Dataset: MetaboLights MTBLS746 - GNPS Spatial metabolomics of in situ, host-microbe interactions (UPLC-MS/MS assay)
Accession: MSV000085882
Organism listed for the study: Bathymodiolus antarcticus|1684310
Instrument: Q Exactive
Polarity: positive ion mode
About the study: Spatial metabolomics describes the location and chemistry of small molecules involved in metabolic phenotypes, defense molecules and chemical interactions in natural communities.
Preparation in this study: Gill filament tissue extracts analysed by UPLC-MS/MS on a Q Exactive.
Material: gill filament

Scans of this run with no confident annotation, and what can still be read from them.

{"spectrum": "S1", "precursor_mz": 333.2421, "rt_sec": 802, "m_z": [57.0343,57.0707,67.0550,71.0862,81.0704,91.0546,93.0703,95.0859,98.9845,100.9887,105.0701,119.0856,121.1013,129.0547,131.0857,133.1012,135.1168,147.1168,161.0961,161.1324,173.1324,175.1481,176.9891,215.1792,217.1949,241.1949,259.2053,333.2418], "h": [0.062,0.113,0.089,0.062,0.078,0.063,0.087,0.075,1.000,0.080,0.119,0.074,0.061,0.292,0.075,0.089,0.066,0.091,0.060,0.159,0.070,0.113,0.121,0.083,0.134,0.332,0.136,0.326], "ion": ["C3H5O+","C4H9+","C5H7+","C5H11+","C6H9+","C7H7+","C7H9+","C7H11+","","","C8H9+","C9H11+","C9H13+","C6H9O3+","C10H11+","C10H13+","C10H15+ (loss of C11H18O3)","C11H15+ (loss of C10H18O3)","C11H13O+ (loss of C10H20O2)","C12H17+ (loss of C9H16O3)","C13H17+ (loss of C8H16O3)","C13H19+ (loss of C8H14O3)","","C16H23+ (loss of C5H10O3)","C16H25+ (loss of C5H8O3)","C18H25+ (loss of C3H8O3)","C18H27O+ (loss of C3H6O2)","precursor"]}
-> Composition C21H33O3+; not identified further. Estimated probability 0.99.

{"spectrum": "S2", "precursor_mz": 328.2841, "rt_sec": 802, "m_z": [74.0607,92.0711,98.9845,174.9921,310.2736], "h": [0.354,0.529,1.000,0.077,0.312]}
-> Composition C19H38NO3+; not identified further.

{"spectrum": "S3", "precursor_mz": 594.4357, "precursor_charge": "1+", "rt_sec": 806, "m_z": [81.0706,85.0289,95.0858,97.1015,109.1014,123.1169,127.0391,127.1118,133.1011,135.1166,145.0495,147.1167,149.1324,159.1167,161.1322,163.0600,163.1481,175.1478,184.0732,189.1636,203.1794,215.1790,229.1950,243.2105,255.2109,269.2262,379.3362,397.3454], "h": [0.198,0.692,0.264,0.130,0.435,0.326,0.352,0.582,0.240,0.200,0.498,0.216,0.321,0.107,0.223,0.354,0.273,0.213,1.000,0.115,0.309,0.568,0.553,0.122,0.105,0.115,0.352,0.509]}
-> Small ions: 163.1481 C12H19+, 149.1324 C11H17+, 147.1167 C11H15+, 135.1166 C10H15+, 133.1011 C10H13+, 127.1118 C8H15O+, 127.0391 C6H7O3+, 123.1169 C9H15+, 109.1014 C8H13+, 97.1015 C7H13+, 95.0858 C7H11+, 85.0289 C4H5O2+.

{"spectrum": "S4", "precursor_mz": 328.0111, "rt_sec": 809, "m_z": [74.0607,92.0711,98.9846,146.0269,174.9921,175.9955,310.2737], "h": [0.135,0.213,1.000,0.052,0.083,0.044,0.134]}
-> Small ions: 92.0711 C3H10NO2+, 74.0607 C3H8NO+.

{"spectrum": "S5", "precursor_mz": 527.3366, "precursor_charge": "1+", "rt_sec": 812, "m_z": [66.9712,69.0705,81.0704,83.0860,95.0860,107.0858,109.1014,119.0856,121.1011,133.1012,175.1479,187.1118,189.0909,197.0807,201.1486,203.1067,207.1013,217.0859,233.1172,235.0961,237.1120,321.1841,329.1740,417.2780,427.2627,445.2737,447.2892,463.2839], "h": [0.130,0.102,0.380,0.148,0.352,0.126,0.181,0.107,0.115,0.109,0.125,0.088,0.089,1.000,0.144,0.090,0.132,0.230,0.193,0.228,0.147,0.150,0.124,0.091,0.283,0.371,0.120,0.376], "ion": ["","C5H9+","C6H9+","C6H11+","C7H11+","C8H11+","C8H13+","C9H11+","C9H13+","C10H13+","C13H19+","C13H15O+","C12H13O2+","C10H13O4+","C11H21O3+","C13H15O2+","C12H15O3+","C13H13O3+","C14H17O3+","C13H15O4+","C13H17O4+","","","","C30H35O2+ (loss of C2H12O4)","C30H37O3+ (loss of C2H10O3)","C30H39O3+ (loss of C2H8O3)","C30H39O4+ (loss of C2H8O2)"]}
-> Tentative composition C32H47O6+. Estimated probability 0.77.

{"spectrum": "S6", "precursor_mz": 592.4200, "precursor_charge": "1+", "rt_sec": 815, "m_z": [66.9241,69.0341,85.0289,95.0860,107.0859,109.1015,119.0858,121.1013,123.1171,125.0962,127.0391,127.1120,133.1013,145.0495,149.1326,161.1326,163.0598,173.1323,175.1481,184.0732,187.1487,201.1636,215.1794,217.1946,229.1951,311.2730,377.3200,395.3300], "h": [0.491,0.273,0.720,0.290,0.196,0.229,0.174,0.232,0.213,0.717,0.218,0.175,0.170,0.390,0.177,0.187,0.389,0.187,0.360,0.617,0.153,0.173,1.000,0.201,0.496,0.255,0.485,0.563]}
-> Small ions: 161.1326 C12H17+, 149.1326 C11H17+, 133.1013 C10H13+, 127.1120 C8H15O+, 127.0391 C6H7O3+, 125.0962 C8H13O+, 123.1171 C9H15+, 121.1013 C9H13+, 119.0858 C9H11+, 109.1015 C8H13+, 107.0859 C8H11+, 95.0860 C7H11+, 85.0289 C4H5O2+, 69.0341 C4H5O+.

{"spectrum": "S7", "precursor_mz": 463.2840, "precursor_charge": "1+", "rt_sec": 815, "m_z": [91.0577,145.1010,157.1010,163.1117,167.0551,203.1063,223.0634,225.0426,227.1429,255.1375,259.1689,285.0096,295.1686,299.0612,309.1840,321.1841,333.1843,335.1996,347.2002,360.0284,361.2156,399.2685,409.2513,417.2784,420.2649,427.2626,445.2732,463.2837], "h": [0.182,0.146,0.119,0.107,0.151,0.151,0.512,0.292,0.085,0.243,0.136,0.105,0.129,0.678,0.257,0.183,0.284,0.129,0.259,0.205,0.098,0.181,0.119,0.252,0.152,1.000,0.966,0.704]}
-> Tentative composition C30H39O4+.

{"spectrum": "S8", "precursor_mz": 467.2766, "precursor_charge": "1+", "rt_sec": 816, "m_z": [57.0343,57.0707,69.0706,71.0862,81.0704,83.0861,85.1017,95.0859,97.1016,98.9845,109.1014,123.1169,136.9998,155.0103,239.2366,257.2473,313.2731], "h": [0.035,0.207,0.044,0.192,0.092,0.095,0.137,0.149,0.054,0.067,0.099,0.046,0.044,0.636,0.061,0.047,1.000], "ion": ["","C4H9+","C5H9+","C5H11+","C6H9+","C6H11+","C6H13+","C7H11+","C7H13+","H4O4P+","C8H13+","C9H15+","C3H6O4P+","C3H8O5P+","C16H31O+","C16H33O2+",""]}
-> Tentative composition C22H44O8P+. Estimated probability 0.68.
